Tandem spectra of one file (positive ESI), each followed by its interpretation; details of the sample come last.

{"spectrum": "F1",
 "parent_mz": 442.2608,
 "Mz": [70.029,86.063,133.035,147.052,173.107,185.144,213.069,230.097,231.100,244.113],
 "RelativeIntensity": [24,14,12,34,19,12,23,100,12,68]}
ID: Fragments with one fitting formula: 173.107 C11H13N2+, 70.029 C3H4NO+. Formula: undetermined. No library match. Retention 0.9 min.

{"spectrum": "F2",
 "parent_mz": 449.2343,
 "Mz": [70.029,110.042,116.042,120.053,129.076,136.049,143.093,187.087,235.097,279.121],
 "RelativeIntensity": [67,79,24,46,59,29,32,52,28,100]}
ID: Fragments with one fitting formula: 143.093 C5H11N4O+. Formula: undetermined. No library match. Retention 2.5 min.

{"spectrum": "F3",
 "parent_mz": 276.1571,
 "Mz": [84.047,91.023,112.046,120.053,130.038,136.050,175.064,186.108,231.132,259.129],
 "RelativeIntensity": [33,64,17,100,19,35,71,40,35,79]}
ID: Losses from the precursor: NH3 to 259.129. Formula: undetermined. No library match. Retention 0.8 min.

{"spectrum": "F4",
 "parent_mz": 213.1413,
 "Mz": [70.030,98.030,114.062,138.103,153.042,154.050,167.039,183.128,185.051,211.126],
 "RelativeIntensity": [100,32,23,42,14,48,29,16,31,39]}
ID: Formula: undetermined. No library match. Retention 2.8 min.

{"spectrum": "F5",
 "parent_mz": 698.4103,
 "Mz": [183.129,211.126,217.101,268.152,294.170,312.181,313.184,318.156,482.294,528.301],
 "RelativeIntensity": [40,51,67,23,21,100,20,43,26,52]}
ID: Formula: undetermined. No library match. Retention 2.7 min.

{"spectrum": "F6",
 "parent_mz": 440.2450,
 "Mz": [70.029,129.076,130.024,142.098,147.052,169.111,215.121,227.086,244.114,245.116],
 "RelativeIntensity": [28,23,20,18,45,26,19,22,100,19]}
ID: Fragments with one fitting formula: 142.098 C6H12N3O+. Formula: undetermined. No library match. Retention 2.8 min.

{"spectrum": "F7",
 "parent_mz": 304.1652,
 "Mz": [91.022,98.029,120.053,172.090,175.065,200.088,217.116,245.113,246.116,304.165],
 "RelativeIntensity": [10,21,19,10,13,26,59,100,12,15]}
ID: Reads as magnesium adduct ion (MgC14H29O3Cl+). Retention 1.1 min.

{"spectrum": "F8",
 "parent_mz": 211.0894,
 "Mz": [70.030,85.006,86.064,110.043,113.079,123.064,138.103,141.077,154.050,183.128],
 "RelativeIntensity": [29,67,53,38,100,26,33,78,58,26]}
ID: Fragments with one fitting formula: 141.077 C5H9N4O+, 138.103 C7H12N3+. Formula: undetermined. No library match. Retention 0.8 min.

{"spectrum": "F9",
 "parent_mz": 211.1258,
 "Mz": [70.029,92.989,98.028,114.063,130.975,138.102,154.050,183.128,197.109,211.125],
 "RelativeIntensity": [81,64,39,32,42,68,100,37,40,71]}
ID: Formula: undetermined. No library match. Retention 2.0 min.

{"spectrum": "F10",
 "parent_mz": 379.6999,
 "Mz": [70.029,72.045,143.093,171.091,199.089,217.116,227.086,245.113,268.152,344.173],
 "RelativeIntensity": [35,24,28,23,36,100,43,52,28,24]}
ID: Fragments with one fitting formula: 143.093 C5H11N4O+. Formula: undetermined. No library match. Retention 3.1 min.

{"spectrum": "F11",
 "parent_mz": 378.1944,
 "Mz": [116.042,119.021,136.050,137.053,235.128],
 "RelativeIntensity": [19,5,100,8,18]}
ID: Reads as magnesium adduct ion (MgC11H31N4O7Na+). Retention 1.8 min.

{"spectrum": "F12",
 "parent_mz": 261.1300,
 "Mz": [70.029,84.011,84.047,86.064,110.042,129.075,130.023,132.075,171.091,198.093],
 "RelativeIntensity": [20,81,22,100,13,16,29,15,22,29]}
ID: Formula: undetermined. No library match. Retention 1.0 min.

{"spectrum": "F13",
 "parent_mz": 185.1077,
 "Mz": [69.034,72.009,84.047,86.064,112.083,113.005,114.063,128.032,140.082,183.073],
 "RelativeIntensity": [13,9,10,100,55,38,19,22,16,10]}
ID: Formula: undetermined. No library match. Retention 2.2 min.

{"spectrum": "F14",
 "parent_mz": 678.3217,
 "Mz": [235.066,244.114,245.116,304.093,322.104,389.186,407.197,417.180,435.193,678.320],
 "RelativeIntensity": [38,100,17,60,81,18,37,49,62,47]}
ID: Tentative formulas, best first: C37H48N3O7S+ (score 0.29, explains 100%). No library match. Retention 2.0 min.

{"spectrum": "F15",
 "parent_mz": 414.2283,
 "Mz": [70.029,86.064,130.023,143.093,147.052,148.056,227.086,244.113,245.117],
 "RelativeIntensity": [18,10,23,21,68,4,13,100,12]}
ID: Reads as magnesium adduct ion (MgC18H36N3O4S+). Retention 1.3 min.

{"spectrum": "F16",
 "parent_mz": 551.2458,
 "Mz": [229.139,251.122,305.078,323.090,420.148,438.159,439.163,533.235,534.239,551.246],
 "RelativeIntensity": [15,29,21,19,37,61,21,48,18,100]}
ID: Losses from the precursor: H2O to 533.235. Formula: undetermined. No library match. Retention 3.6 min.

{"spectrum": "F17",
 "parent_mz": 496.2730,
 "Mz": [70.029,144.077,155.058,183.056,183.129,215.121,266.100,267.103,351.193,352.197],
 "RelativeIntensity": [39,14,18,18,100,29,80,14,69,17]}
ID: Fragments with one fitting formula: 144.077 C5H10N3O2+, 70.029 C3H4NO+. Formula: undetermined. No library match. Retention 2.9 min.

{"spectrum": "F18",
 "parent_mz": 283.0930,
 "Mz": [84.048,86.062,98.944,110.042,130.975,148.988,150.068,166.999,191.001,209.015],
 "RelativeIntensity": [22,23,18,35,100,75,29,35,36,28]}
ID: Formula: undetermined. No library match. Retention 1.5 min.

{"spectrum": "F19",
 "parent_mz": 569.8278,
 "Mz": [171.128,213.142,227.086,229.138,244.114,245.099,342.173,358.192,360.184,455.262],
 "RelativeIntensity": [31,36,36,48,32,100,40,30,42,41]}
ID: Formula: undetermined. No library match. Retention 3.5 min.

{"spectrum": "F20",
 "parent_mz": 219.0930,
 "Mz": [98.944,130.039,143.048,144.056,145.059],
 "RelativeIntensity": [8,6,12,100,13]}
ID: Reads as inorganic or metal-containing ion. A better scan would help confirm this. Retention 1.7 min.

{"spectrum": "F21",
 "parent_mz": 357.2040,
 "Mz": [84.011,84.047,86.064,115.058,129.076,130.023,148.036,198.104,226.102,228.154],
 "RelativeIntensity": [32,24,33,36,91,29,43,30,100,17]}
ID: Best ion formula, uncertain: C20H30NaO4+. The call may need more than this one scan. Much of the strong signal is not assigned to this ion. Retention 2.5 min.

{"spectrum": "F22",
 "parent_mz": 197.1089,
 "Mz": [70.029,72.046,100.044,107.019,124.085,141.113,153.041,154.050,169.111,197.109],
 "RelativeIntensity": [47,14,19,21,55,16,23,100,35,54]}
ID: Formula: undetermined. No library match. Retention 1.6 min.

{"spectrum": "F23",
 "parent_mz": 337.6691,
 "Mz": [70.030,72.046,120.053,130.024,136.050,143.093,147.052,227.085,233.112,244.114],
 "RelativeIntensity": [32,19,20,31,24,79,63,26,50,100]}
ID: Formula: undetermined. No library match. Retention 2.6 min.

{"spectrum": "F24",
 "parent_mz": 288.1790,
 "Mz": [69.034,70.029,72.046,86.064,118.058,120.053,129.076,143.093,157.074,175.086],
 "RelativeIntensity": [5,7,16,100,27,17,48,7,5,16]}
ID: Reads as magnesium adduct ion (MgC11H26N3O4+). Retention 2.3 min.

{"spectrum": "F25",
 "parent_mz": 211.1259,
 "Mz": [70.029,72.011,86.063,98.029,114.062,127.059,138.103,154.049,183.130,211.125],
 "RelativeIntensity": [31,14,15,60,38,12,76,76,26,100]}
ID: Losses from the precursor: CO to 183.130. Formula: undetermined. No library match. Retention 3.9 min.

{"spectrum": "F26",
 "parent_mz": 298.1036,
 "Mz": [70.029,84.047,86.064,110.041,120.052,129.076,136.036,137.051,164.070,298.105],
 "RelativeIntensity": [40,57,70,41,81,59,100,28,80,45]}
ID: Fragments with one fitting formula: 70.029 C3H4NO+. Formula: undetermined. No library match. Retention 1.4 min.

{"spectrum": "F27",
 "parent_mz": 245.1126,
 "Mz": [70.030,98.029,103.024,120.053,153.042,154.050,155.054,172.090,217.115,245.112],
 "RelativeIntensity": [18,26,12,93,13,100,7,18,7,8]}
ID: Losses from the precursor: C3H9NO2 to 154.050. Fragments with one fitting formula: 154.050 C7H8NO3+. Formula: undetermined. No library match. Retention 3.0 min.

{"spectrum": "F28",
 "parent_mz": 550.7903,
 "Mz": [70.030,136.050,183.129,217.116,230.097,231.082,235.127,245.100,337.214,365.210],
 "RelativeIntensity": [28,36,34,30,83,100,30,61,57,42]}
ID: Formula: undetermined. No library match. Retention 3.3 min.

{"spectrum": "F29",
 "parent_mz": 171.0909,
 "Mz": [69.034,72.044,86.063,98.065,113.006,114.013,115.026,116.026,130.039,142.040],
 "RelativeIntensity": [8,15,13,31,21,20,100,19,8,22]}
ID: Formula: undetermined. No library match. Retention 0.9 min.

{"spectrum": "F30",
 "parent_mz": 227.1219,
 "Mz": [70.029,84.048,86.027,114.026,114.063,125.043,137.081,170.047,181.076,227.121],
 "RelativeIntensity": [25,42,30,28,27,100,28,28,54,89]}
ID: Fragments with one fitting formula: 137.081 C5H13O4+, 70.029 C3H4NO+. Formula: undetermined. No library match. Retention 2.1 min.

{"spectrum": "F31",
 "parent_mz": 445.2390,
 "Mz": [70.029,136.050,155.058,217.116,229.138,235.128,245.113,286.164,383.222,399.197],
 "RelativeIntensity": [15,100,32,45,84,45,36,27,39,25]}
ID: Reads as magnesium adduct ion (MgC17H38N2O8Na+). Retention 3.4 min.

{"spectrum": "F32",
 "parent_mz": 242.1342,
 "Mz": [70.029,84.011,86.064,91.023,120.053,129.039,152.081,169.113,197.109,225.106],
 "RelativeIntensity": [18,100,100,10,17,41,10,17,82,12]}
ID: Losses from the precursor: NH3 to 225.106. Fragments with one fitting formula: 70.029 C3H4NO+. Formula: undetermined. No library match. Retention 1.1 min.

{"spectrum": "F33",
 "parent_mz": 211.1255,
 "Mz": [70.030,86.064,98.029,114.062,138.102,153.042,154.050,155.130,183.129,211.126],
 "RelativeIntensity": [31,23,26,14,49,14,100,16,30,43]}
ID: Formula: undetermined. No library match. Retention 2.7 min.

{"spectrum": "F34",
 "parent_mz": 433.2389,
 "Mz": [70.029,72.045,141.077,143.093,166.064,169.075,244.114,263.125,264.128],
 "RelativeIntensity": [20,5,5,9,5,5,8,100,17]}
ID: Fragments with one fitting formula: 143.093 C5H11N4O+, 141.077 C5H9N4O+. Formula: undetermined. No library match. Retention 2.8 min.

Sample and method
Study organism: Skin microbe isolates
Acquired on: impact HD
This injection: medium: TSB; setting: human skin isolate; material: culture extract of skin isolate; extract: SPE HLB, 100% MeOH elution
Study: Human Skin Microbiome Isolates
Keywords: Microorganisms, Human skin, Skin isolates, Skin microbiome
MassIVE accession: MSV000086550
